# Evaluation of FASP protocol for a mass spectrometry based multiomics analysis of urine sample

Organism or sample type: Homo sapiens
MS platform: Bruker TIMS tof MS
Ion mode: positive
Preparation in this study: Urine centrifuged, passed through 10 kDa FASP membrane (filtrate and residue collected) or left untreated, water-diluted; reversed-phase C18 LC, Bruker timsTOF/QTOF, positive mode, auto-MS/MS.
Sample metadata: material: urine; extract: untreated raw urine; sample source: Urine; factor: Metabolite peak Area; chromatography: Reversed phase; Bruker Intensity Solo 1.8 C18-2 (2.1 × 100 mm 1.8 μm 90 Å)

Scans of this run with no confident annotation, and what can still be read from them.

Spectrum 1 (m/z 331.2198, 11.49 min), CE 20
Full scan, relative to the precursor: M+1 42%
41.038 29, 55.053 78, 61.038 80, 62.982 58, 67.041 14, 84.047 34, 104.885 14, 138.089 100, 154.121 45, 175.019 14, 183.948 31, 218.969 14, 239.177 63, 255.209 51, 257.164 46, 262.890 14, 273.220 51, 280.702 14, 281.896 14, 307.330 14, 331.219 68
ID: Fragments with one fitting formula: 55.053 C4H7+, 41.038 C3H5+.

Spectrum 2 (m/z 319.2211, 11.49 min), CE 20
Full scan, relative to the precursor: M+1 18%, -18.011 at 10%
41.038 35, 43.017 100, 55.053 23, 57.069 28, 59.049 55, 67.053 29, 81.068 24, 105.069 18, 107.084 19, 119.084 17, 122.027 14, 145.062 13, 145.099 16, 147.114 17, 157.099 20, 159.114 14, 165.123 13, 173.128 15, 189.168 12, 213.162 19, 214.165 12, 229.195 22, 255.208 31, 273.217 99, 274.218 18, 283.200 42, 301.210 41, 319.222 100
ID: Ion formula C20H31O3+; adduct and structure open. A better scan would help confirm this.
Assigned peaks: 41.038 C3H5+; 43.017 C2H3O+; 55.053 C4H7+; 57.069 C4H9+; 59.049 C3H7O+; 67.053 C5H7+; 81.068 C6H9+; 105.069 C8H9+; 107.084 C8H11+; 119.084 C9H11+; 145.099 C11H13+; 157.099 C12H13+; 213.162 C16H21+; 229.195 C17H25+ (C3H6O3 lost); 255.208 C19H27+ (CH2O2 + H2O lost); 319.222 C20H31O3+ (precursor)
Ranked candidates for C20H30O3 [M+H]+: Steviol, C=C1CC23CCC4C(C)(C(=O)O)CCCC4(C)C2CCC1(O)C3 0.18; not listed 0.82

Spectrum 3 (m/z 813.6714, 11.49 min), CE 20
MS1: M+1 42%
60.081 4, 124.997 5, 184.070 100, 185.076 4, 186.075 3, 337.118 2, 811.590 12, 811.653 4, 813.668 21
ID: Ion formula C47H94N2O6P+; adduct and structure open.

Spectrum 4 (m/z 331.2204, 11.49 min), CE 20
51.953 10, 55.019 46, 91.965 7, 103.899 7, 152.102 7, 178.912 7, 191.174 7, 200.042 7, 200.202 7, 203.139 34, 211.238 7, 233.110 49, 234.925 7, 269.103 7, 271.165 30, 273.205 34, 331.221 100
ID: Fragments with one fitting formula: 55.019 C3H3O+. Tentative formulas, best first: C16H31N2O5+ 0.43.

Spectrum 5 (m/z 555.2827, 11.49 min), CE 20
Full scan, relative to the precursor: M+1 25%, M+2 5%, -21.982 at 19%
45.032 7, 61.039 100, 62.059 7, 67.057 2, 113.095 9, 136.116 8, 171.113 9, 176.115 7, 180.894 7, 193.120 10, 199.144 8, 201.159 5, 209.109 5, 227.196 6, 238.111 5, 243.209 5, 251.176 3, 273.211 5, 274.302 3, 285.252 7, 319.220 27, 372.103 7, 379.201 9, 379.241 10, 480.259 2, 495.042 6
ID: Fragments with one fitting formula: 62.059 C2H8NO+, 45.032 C2H5O+. Tentative formulas, best first: C22H43N4O12+ 0.08.

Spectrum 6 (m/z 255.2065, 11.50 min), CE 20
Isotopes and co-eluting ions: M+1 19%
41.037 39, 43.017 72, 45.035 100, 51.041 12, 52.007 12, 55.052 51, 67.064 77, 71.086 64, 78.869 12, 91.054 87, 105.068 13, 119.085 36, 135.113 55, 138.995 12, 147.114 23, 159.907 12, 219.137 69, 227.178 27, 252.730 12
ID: Fragments with one fitting formula: 71.086 C5H11+, 45.035 C2H5O+, 43.017 C2H3O+, 41.037 C3H5+.

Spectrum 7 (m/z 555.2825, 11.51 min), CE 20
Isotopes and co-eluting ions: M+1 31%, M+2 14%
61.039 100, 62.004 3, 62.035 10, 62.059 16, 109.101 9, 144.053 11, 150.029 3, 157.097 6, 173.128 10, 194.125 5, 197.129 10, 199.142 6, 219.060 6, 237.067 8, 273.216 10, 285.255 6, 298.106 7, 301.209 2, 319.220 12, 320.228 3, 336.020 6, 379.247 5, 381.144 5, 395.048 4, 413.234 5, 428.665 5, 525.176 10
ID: Fragments with one fitting formula: 109.101 C8H13+, 62.059 C2H8NO+.

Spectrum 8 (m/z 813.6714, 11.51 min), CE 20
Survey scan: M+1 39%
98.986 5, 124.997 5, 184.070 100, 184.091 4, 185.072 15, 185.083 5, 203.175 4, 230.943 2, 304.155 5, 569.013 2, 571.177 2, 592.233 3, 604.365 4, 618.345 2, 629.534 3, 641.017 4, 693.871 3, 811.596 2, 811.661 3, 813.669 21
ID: Ion formula C47H94N2O6P+; adduct and structure open.

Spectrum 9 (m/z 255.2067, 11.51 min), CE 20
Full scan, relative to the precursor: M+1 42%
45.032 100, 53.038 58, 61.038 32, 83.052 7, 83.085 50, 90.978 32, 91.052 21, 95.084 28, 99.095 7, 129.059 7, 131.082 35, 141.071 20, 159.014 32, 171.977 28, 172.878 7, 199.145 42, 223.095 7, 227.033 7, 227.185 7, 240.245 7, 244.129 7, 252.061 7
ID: Neutral losses: C4H8 to 199.145. Fragments with one fitting formula: 83.085 C6H11+, 45.032 C2H5O+.

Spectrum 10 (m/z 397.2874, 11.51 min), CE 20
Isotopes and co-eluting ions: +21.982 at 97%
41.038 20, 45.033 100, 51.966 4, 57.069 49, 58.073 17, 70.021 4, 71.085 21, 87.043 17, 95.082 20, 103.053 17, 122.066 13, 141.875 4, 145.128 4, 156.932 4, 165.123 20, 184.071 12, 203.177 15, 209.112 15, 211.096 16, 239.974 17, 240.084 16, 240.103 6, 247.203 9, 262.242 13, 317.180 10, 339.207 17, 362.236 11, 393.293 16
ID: Fragments with one fitting formula: 87.043 C4H7O2+, 71.085 C5H11+, 57.069 C4H9+, 45.033 C2H5O+, 41.038 C3H5+.

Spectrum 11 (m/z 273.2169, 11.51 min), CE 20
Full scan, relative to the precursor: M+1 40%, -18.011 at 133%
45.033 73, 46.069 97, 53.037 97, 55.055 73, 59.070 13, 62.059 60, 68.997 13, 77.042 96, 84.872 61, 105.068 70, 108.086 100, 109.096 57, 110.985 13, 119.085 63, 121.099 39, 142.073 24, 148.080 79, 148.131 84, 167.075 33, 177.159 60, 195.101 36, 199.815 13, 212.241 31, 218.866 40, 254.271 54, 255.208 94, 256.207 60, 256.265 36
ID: Tentative composition C19H29O+. A better scan would help confirm this. Some main peaks are unassigned, so the spectrum may be mixed.

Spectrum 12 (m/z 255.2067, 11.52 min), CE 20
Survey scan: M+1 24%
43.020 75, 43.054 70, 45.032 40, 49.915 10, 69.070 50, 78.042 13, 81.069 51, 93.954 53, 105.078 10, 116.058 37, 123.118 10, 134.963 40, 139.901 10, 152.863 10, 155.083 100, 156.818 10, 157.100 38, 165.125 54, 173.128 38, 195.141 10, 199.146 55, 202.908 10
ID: Neutral losses: C4H8 to 199.146. Fragments with one fitting formula: 69.070 C5H9+, 45.032 C2H5O+, 43.054 C3H7+.

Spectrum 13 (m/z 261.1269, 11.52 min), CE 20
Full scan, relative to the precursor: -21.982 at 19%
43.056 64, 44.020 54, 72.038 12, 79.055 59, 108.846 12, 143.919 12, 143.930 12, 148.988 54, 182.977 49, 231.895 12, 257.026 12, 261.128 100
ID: Fragments with one fitting formula: 79.055 C6H7+, 43.056 C3H7+.

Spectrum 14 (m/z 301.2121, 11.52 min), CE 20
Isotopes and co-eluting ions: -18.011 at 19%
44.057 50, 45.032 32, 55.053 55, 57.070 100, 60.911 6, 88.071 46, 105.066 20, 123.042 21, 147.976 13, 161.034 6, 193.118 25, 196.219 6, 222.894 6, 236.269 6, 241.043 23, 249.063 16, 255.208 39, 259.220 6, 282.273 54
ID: Tentative composition C20H29O2+. A better scan would help confirm this.
Assigned peaks: 45.032 C2H5O+; 55.053 C4H7+; 57.070 C4H9+; 123.042 C7H7O2+; 255.208 C19H27+ (CH2O2 lost)
Ranked candidates for C20H28O2 [M+H]+: Etynodiol, C#CC1(O)CCC2C3CCC4=CC(O)CCC4C3CCC21C 0.33; not listed 0.67

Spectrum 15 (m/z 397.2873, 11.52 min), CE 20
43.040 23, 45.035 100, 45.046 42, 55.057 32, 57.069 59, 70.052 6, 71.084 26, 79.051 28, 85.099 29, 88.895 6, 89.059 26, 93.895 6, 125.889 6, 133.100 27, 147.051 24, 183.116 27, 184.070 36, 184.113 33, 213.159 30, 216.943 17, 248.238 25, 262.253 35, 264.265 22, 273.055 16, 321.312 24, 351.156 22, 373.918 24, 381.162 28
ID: Fragments with one fitting formula: 89.059 C4H9O2+, 85.099 C6H13+, 71.084 C5H11+, 57.069 C4H9+, 45.035 C2H5O+. Often a marker: 89.059 (polyethylene glycol unit); isomers are possible. The spectrum may be mixed.

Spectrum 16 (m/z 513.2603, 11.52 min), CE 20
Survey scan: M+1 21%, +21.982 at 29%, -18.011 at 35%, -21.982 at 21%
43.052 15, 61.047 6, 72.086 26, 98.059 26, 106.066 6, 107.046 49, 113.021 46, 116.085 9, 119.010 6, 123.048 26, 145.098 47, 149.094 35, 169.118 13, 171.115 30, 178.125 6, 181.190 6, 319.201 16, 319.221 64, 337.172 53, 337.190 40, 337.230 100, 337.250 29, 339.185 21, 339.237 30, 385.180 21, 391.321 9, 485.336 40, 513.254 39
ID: Neutral losses: C6H8O6 to 337.230. Fragments with one fitting formula: 43.052 C3H7+.

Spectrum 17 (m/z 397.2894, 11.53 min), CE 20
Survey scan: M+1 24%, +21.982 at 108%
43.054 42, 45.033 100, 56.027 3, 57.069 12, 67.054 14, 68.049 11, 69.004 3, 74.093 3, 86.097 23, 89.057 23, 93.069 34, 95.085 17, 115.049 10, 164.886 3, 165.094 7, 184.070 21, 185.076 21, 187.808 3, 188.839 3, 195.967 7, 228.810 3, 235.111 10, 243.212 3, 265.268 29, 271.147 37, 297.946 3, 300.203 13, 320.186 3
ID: Fragments with one fitting formula: 86.097 C5H12N+, 57.069 C4H9+, 45.033 C2H5O+, 43.054 C3H7+. Often a marker: 86.097 (leucine or isoleucine immonium); isomers are possible.

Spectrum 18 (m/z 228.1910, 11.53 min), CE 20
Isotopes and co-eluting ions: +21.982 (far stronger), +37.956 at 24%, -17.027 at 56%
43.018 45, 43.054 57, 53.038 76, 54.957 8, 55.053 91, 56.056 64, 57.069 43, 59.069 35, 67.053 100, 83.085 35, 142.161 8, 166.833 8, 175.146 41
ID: Not annotated.

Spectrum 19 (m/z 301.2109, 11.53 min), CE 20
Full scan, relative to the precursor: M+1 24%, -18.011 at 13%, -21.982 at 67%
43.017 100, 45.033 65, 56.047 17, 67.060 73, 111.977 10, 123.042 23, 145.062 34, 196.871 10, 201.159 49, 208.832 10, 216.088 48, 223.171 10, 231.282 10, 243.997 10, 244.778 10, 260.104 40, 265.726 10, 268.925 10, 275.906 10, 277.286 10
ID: Tentative composition C20H29O2+. A better scan would help confirm this. Some main peaks are unassigned, so the spectrum may be mixed.
